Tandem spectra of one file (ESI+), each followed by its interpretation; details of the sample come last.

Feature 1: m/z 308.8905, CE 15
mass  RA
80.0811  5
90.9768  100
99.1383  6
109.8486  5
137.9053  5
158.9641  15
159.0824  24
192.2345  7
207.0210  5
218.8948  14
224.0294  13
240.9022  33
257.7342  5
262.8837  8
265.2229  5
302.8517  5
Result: Likely inorganic or metal-containing ion. (p = 0.80).

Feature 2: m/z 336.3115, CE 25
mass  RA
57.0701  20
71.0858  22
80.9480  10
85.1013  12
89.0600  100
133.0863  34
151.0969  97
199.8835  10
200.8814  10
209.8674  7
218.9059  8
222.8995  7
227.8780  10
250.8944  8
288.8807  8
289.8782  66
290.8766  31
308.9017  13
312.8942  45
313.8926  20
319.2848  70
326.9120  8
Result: [M+NH4]+ of C18H38O4; a weak lead is Triethylene Glycol Monododecyl Ether, CCCCCCCCCCCCOCCOCCOCCO or something close to it. (p = 0.54).
Ranked candidates for C18H38O4 [M+NH4]+: Triethylene Glycol Monododecyl Ether, CCCCCCCCCCCCOCCOCCOCCO 0.54 | not listed 0.46
Assigned peaks: 57.0701 = C4H9+ | 71.0858 = C5H11+ | 85.1013 = C6H13+ | 151.0969 = C6H15O4+ (C12H27N lost) | 319.2848 = C18H39O4+ (NH3 lost)

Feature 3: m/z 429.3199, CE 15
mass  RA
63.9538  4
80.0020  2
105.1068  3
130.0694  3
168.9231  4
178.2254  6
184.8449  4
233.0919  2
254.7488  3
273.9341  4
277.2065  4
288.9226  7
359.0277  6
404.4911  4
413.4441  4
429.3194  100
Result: The ion is C22H46NaO6+. Another ion of the same compound would help confirm this.

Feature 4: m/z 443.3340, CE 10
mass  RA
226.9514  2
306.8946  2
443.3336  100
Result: The ion is C23H48NaO6+. Another ion of the same compound would help confirm this.

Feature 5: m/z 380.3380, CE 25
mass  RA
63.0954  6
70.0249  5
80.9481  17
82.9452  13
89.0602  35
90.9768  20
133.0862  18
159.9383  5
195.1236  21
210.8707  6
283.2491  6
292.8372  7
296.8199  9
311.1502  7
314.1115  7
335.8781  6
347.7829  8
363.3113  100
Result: [M+NH4]+ of C20H42O5; probably 3,6,9,12-Tetraoxatetracosan-1-ol, CCCCCCCCCCCCOCCOCCOCCOCCO or a near isomer. (p = 0.83).
Ranked candidates for C20H42O5 [M+NH4]+: 3,6,9,12-Tetraoxatetracosan-1-ol, CCCCCCCCCCCCOCCOCCOCCOCCO 0.83 | not listed 0.17
Assigned peaks: 195.1236 = C8H19O5+ (C12H27N lost) | 363.3113 = C20H43O5+ (NH3 lost)

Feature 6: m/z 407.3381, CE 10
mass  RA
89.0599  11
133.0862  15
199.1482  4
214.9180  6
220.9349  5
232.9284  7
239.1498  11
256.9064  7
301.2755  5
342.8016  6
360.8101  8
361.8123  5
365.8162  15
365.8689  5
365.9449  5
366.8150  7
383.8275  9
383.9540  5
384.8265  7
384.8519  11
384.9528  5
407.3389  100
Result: The ion is C22H47O6+. A better scan would help confirm this.

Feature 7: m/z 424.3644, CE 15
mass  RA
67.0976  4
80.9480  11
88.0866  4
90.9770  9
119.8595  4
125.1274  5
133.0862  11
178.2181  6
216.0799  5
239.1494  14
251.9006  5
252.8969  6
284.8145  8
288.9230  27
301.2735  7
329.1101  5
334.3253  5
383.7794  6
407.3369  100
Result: [M+NH4]+ of C22H46O6; a weak lead is Laureth-5, CCCCCCCCCCCCOCCOCCOCCOCCOCCO or something close to it. A better scan would help confirm this. (p = 0.64).
Ranked candidates for C22H46O6 [M+NH4]+: Laureth-5, CCCCCCCCCCCCOCCOCCOCCOCCOCCO 0.64 | CCCCCC(C)CCCCCOCCOCCOCCOCCOCCO 0.06 | CCCCCCCCC(C)CCOCCOCCOCCOCCOCCO 0.05 | CCCCCCC(C)CCCCOCCOCCOCCOCCOCCO 0.03 | not listed 0.22
Assigned peaks: 239.1494 = C10H23O6+ (C12H27N lost) | 407.3369 = C22H47O6+ (NH3 lost)

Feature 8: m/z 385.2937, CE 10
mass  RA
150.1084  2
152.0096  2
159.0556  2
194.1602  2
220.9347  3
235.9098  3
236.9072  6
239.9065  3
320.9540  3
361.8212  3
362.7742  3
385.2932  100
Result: Ion formula probably C20H42NaO5+. Another ion of the same compound would help confirm this.

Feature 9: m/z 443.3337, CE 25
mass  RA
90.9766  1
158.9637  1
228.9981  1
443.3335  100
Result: The ion is C23H48NaO6+. Another ion of the same compound would help confirm this.

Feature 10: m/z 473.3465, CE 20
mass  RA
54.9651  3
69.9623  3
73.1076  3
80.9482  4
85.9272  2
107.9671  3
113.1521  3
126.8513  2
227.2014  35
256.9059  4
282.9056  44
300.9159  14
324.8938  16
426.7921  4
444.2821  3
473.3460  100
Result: The ion is C24H50NaO7+. Another ion of the same compound would help confirm this.

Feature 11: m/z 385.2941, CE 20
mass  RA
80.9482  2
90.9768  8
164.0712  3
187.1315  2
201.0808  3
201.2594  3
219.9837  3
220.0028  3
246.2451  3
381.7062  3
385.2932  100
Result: Ion formula probably C20H42NaO5+. Another ion of the same compound would help confirm this.

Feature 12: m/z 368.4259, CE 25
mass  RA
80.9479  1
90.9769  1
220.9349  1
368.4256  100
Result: The ion is C25H54N+. A better scan would help confirm this.

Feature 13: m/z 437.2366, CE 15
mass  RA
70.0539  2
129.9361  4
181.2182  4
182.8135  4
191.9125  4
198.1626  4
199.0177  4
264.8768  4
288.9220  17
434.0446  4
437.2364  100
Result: Ion formula probably C18H38NaO10+. Another ion of the same compound would help confirm this.

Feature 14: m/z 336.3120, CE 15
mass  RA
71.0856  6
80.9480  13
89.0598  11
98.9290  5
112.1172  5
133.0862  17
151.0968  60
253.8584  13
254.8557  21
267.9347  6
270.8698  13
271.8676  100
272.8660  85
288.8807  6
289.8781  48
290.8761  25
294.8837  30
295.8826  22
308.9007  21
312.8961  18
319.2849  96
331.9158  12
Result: Ion formula probably C18H42NO4+. A better scan would help confirm this. Much of the strong signal is not assigned to this ion.

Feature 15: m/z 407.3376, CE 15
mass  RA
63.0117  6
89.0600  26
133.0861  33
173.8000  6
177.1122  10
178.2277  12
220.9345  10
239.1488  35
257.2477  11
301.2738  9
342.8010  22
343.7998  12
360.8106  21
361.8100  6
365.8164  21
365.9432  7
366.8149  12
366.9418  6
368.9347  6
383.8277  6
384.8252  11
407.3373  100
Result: [M+H]+ of C22H46O6; a weak lead is Laureth-5, CCCCCCCCCCCCOCCOCCOCCOCCOCCO or something close to it.

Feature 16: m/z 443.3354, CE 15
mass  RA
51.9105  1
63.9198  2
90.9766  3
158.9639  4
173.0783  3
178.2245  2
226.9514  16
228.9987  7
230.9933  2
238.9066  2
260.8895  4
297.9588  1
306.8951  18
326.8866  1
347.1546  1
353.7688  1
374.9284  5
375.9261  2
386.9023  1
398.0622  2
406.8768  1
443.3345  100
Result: The ion is C23H48NaO6+. Another ion of the same compound would help confirm this.

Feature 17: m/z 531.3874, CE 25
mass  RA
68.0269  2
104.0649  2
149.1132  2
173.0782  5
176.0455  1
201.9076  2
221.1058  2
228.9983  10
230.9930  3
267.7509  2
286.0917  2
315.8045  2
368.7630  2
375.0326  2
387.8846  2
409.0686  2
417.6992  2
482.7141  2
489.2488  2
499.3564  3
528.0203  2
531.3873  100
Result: The ion is C27H56NaO8+. Another ion of the same compound would help confirm this.

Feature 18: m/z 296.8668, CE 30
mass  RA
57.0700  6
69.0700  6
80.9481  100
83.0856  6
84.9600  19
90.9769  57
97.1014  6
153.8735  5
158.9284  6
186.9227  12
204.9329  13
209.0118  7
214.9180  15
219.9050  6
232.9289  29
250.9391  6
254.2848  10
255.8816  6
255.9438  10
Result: Likely inorganic or metal-containing ion. (p = 0.80).

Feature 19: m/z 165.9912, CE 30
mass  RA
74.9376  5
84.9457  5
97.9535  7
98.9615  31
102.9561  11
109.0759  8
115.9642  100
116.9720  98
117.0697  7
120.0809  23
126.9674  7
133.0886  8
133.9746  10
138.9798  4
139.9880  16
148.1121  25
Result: Likely inorganic or metal-containing ion. (p = 0.80).

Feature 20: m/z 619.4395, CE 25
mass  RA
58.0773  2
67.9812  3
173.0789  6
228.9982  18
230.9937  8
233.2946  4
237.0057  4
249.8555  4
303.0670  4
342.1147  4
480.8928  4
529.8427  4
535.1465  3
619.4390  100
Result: Ion formula probably C31H64NaO10+. Another ion of the same compound would help confirm this.

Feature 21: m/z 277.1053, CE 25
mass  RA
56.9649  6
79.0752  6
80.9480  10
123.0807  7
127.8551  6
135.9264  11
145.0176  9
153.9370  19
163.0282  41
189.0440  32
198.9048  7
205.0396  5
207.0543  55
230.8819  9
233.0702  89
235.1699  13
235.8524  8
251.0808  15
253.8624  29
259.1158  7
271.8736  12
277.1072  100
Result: Likely inorganic or metal-containing ion. A better scan would help confirm this. (p = 0.78).

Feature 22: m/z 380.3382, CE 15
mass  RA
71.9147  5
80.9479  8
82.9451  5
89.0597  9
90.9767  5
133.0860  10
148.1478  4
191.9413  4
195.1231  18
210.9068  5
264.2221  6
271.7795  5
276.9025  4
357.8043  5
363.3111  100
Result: [M+NH4]+ of C20H42O5; a weak lead is 3,6,9,12-Tetraoxatetracosan-1-ol, CCCCCCCCCCCCOCCOCCOCCOCCO or something close to it. A better scan would help confirm this. (p = 0.63).
Ranked candidates for C20H42O5 [M+NH4]+: 3,6,9,12-Tetraoxatetracosan-1-ol, CCCCCCCCCCCCOCCOCCOCCOCCO 0.63 | not listed 0.37
Assigned peaks: 195.1231 = C8H19O5+ (C12H27N lost) | 363.3111 = C20H43O5+ (NH3 lost)

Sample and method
Source given for the study: Homo sapiens
Dataset: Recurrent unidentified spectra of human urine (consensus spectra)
